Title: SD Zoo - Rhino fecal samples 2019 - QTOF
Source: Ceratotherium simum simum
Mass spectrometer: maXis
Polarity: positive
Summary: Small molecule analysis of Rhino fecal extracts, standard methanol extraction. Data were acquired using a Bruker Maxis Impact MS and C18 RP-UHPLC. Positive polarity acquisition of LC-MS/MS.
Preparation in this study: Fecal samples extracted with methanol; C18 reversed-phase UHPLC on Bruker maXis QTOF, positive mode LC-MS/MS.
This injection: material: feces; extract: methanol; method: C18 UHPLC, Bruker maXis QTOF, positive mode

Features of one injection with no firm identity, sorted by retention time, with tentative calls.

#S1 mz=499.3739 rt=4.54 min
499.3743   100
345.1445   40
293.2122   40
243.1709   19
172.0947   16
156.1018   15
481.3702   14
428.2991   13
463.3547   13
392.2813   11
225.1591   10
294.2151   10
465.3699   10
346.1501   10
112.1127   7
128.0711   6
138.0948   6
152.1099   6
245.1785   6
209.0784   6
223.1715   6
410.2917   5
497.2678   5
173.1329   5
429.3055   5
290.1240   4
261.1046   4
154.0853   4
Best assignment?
Ion formula probably C27H51N2O6+.
Peak formulas, by exact mass: 499.3743 = C27H51N2O6+ precursor; 463.3547 = C27H47N2O4+ (loss of 2 H2O); 428.2991 = C23H42NO6+ (loss of C4H9N); 410.2917 = C23H40NO5+ (loss of C4H11NO); 293.2122 = C18H29O3+; 243.1709 = C12H23N2O3+; 225.1591 = C12H21N2O2+; 209.0784 = C6H13N2O6+; 173.1329 = C13H17+; 156.1018 = C8H14NO2+; 154.0853 = C8H12NO2+; 128.0711 = C6H10NO2+; 112.1127 = C7H14N+

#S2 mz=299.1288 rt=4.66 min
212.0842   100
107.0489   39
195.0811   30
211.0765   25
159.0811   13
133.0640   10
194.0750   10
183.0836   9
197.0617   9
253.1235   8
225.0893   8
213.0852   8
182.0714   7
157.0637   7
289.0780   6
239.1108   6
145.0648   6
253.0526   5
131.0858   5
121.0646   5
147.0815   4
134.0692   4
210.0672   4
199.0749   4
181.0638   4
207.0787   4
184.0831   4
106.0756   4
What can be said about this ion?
No formula scored well. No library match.

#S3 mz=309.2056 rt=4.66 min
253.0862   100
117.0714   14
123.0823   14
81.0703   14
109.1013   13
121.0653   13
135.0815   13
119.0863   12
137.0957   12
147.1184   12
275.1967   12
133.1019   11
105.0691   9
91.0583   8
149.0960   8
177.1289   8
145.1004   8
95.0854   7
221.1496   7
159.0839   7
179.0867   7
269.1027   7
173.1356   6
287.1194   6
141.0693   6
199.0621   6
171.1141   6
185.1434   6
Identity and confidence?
Ion formula probably C18H29O4+. Some main peaks are unassigned, so the spectrum may be mixed.

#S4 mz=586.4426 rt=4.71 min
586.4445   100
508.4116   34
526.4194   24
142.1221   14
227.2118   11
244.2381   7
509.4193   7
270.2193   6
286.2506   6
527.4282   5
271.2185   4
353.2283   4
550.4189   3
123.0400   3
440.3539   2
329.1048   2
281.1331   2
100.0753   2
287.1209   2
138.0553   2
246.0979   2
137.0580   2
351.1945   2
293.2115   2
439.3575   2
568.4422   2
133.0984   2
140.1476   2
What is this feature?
Precursor loses C2H4O2 to 526.4194. Tentative formulas, best first: C31H60N3O7+ 0.18. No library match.

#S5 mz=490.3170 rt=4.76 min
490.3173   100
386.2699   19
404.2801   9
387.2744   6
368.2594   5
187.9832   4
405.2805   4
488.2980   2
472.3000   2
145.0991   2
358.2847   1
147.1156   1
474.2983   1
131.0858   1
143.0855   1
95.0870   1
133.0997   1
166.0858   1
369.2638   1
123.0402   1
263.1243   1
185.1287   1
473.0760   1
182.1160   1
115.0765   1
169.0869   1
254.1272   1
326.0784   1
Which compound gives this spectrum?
Ion formula probably C28H44NO6+.
Peak formulas, by exact mass: 490.3173 = C28H44NO6+ precursor; 404.2801 = C24H38NO4+ (loss of C4H6O2); 386.2699 = C24H36NO3+ (loss of C4H8O3); 368.2594 = C24H34NO2+ (loss of C4H10O4); 169.0869 = C9H13O3+; 166.0858 = C9H12NO2+; 143.0855 = C11H11+; 131.0858 = C10H11+; 115.0765 = C6H11O2+

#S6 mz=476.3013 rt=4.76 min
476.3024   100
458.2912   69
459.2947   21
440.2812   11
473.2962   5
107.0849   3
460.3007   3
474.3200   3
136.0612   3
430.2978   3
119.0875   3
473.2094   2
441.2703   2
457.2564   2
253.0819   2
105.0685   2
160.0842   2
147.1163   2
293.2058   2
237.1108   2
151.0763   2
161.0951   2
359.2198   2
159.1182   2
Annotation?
C27H42NO6+; most likely C27H41NO6 as [M+H]+. No structure assigned.
Peak formulas, by exact mass: 476.3024 = C27H42NO6+ precursor; 458.2912 = C27H40NO5+ (loss of H2O); 440.2812 = C27H38NO4+ (loss of 2 H2O); 136.0612 = C4H10NO4+; 107.0849 = C8H11+

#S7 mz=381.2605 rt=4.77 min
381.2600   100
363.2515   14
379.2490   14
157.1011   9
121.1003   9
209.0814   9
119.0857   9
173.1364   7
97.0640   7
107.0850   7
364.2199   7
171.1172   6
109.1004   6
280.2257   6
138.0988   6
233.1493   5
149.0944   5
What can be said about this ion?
Ion formula probably C20H38NaO5+. A better scan would help confirm this.
Peak formulas, by exact mass: 381.2600 = C20H38NaO5+ precursor; 363.2515 = C20H36NaO4+ (loss of H2O); 171.1172 = C13H15+; 157.1011 = C12H13+; 149.0944 = C8H14NaO+; 121.1003 = C9H13+; 119.0857 = C9H11+; 109.1004 = C8H13+; 107.0850 = C8H11+; 97.0640 = C6H9O+

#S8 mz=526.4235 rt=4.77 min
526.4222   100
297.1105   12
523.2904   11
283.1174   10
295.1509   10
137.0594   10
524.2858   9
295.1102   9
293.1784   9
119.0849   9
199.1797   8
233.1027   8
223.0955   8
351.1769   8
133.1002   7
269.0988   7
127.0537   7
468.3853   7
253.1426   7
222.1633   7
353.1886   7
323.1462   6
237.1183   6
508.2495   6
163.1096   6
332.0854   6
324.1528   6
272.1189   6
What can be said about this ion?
Ion formula probably C29H56N3O5+. A better scan would help confirm this.

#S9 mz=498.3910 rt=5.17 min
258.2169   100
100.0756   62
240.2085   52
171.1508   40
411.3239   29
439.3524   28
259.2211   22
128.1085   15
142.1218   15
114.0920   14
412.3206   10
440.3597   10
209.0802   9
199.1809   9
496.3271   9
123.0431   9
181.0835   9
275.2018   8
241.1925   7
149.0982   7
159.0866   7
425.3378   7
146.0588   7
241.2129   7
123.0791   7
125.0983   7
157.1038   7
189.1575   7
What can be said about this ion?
Ion formula probably C27H52N3O5+.
Peak formulas, by exact mass: 439.3524 = C25H47N2O4+ (loss of C2H5NO); 425.3378 = C24H45N2O4+ (loss of C3H7NO); 411.3239 = C23H43N2O4+ (loss of C4H9NO); 258.2169 = C13H28N3O2+; 241.1925 = C13H25N2O2+; 209.0802 = C11H13O4+; 199.1809 = C11H23N2O+; 181.0835 = C5H13N2O5+; 142.1218 = C8H16NO+; 114.0920 = C6H12NO+; 100.0756 = C5H10NO+

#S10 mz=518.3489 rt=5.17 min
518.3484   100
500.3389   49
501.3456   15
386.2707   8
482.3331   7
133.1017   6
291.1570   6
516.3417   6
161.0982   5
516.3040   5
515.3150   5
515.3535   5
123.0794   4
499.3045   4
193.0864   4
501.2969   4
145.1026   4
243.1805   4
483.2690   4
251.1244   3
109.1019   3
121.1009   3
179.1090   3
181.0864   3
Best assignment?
Ion formula probably C30H48NO6+. A better scan would help confirm this.
Peak formulas, by exact mass: 500.3389 = C30H46NO5+ (loss of H2O); 386.2707 = C24H36NO3+ (loss of C6H12O3); 291.1570 = C17H23O4+; 193.0864 = C11H13O3+; 181.0864 = C10H13O3+; 133.1017 = C10H13+; 123.0794 = C8H11O+; 121.1009 = C9H13+; 109.1019 = C8H13+

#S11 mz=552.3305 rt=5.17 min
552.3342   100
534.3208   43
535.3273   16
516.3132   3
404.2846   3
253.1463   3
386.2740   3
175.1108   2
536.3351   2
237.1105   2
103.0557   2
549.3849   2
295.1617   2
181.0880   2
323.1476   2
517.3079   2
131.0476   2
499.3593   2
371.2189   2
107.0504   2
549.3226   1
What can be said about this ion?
Ion formula probably C33H46NO6+.
Peak formulas, by exact mass: 552.3342 = C33H46NO6+ precursor; 534.3208 = C33H44NO5+ (loss of H2O); 516.3132 = C33H42NO4+ (loss of 2 H2O); 237.1105 = C13H17O4+; 175.1108 = C12H15O+

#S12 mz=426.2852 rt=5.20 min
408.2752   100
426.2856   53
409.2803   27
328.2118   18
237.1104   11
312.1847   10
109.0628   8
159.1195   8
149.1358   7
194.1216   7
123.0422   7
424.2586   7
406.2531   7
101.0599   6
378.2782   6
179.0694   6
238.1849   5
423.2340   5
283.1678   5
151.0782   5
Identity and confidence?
C23H40NO6+; most likely C23H39NO6 as [M+H]+. No structure assigned. A better scan would help confirm this.
Peak formulas, by exact mass: 426.2856 = C23H40NO6+ precursor; 408.2752 = C23H38NO5+ (loss of H2O); 328.2118 = C17H30NO5+ (loss of C6H10O); 179.0694 = C10H11O3+; 101.0599 = C5H9O2+
Structure candidates for C23H39NO6 [M+H]+, most likely first: Prostaglandin E2 serinol amide, CCCCCC(O)C=CC1C(O)CC(=O)C1CC=CCCCC(=O)NC(CO)CO (29%); none of these (71%)

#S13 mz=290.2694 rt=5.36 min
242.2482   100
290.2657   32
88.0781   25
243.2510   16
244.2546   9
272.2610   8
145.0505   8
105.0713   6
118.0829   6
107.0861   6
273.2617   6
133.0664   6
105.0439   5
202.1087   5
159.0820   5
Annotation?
Ion formula probably C16H36NO3+. A better scan would help confirm this.
Peak formulas, by exact mass: 290.2657 = C16H36NO3+ precursor; 242.2482 = C15H32NO+ (loss of CH4O2); 107.0861 = C8H11+ (loss of C8H25NO3)
Structure candidates for C16H35NO3 [M+H]+, most likely first: N,N-bis(2-hydroxyethyl)dodecan-1-amine oxide, CCCCCCCCCCCC[N+]([O-])(CCO)CCO (30%); none of these (70%)

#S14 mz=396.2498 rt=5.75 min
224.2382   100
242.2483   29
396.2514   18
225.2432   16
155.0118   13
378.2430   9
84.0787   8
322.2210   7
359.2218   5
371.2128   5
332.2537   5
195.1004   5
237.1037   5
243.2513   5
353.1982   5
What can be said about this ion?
C18H39NO6P+; most likely C18H38NO6P as [M+H]+. No structure assigned.
Peak formulas, by exact mass: 396.2514 = C18H39NO6P+ precursor; 378.2430 = C18H37NO5P+ (loss of H2O); 242.2483 = C15H32NO+ (loss of C3H7O5P); 224.2382 = C15H30N+ (loss of C3H9O6P); 195.1004 = C11H15O3+

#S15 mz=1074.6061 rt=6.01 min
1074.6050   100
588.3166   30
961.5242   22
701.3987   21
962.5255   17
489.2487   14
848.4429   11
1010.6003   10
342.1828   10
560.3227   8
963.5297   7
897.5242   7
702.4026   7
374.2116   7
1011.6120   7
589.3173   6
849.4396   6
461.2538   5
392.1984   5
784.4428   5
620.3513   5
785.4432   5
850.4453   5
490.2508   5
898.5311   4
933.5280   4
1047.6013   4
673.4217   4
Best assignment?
C56H84N9O10S+; most likely C56H83N9O10S as [M+H]+. No structure assigned. Likely class: Carboxylic acids and derivatives.
Peak formulas, by exact mass: 1074.6050 = C56H84N9O10S+ precursor; 1047.6013 = C55H83N8O10S+ (loss of HCN)
Structure candidates for C56H83N9O10S [M+H]+, most likely first: CCC(C)C1N=C(O)C(CC(C)C)N=C(O)C(CC[S+](C)[O-])N=C(O)C(C(C)CC)N=C(O)C(C(C)C)N=C(O)C(Cc2ccccc2)N=C(O)C(Cc2ccccc2)N=C(O)C2CCCN2C(=O)C2CCCN2C1=O (49%); Cyclolinopeptide C, CCC(C)C1NC(=O)C(CC[S+](C)[O-])NC(=O)C(C(C)CC)NC(=O)C(C(C)C)NC(=O)C(Cc2ccccc2)NC(=O)C(Cc2ccccc2)NC(=O)C2CCCN2C(=O)C2CCCN2C(=O)C(C(C)CC)NC1=O (18%); none of these (33%)

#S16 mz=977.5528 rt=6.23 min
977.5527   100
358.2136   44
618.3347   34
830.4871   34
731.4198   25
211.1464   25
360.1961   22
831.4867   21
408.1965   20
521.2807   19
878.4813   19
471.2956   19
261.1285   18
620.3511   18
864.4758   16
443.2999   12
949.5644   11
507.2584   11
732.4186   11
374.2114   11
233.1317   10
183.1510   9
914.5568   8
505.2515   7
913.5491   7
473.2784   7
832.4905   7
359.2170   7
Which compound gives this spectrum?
Tentatively Cyclolinopeptide E, CCC(C)C1NC(=O)C(Cc2ccccc2)NC(=O)C(C(C)CC)NC(=O)C2CCCN2C(=O)C(Cc2ccccc2)NC(=O)C(C(C)C)NC(=O)C(C(C)CC)NC(=O)C(CC[S+](C)[O-])NC1=O or a related isomer (C51H76N8O9S, [M+H]+). Likely class: Carboxylic acids and derivatives.
Peak formulas, by exact mass: 977.5527 = C51H77N8O9S+ precursor; 949.5644 = C50H77N8O8S+ (loss of CO); 878.4813 = C46H68N7O8S+ (loss of C5H9NO)
Structure candidates for C51H76N8O9S [M+H]+, most likely first: CCC(C)C1N=C(O)C(Cc2ccccc2)N=C(O)C(CC(C)C)N=C(O)C2CCCN2C(=O)C(Cc2ccccc2)N=C(O)C(C(C)C)N=C(O)C(CC(C)C)N=C(O)C(CC[S+](C)[O-])N=C1O (30%); Cyclolinopeptide E, CCC(C)C1NC(=O)C(Cc2ccccc2)NC(=O)C(C(C)CC)NC(=O)C2CCCN2C(=O)C(Cc2ccccc2)NC(=O)C(C(C)C)NC(=O)C(C(C)CC)NC(=O)C(CC[S+](C)[O-])NC1=O (10%); none of these (60%)

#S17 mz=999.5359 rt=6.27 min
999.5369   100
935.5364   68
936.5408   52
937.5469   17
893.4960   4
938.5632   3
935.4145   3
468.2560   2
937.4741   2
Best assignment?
C51H76N8NaO9S+; most likely C51H76N8O9S as [M+Na]+. No structure assigned.

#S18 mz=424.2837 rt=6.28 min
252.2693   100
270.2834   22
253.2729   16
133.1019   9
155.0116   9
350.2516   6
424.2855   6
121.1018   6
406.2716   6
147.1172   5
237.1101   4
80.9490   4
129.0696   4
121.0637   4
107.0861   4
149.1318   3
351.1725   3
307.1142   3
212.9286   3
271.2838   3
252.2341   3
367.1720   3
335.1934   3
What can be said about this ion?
C20H43NO6P+; most likely C20H42NO6P as [M+H]+. No structure assigned. Likely class: Glycerophospholipids. A better scan would help confirm this.
Peak formulas, by exact mass: 424.2855 = C20H43NO6P+ precursor; 406.2716 = C20H41NO5P+ (loss of H2O); 252.2693 = C17H34N+ (loss of C3H9O6P); 147.1172 = C11H15+; 133.1019 = C10H13+; 121.1018 = C9H13+

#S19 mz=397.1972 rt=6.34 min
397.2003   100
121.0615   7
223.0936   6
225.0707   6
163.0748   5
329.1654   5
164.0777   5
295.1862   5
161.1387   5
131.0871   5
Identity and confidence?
Ion formula probably C22H30NaO5+. A better scan would help confirm this.
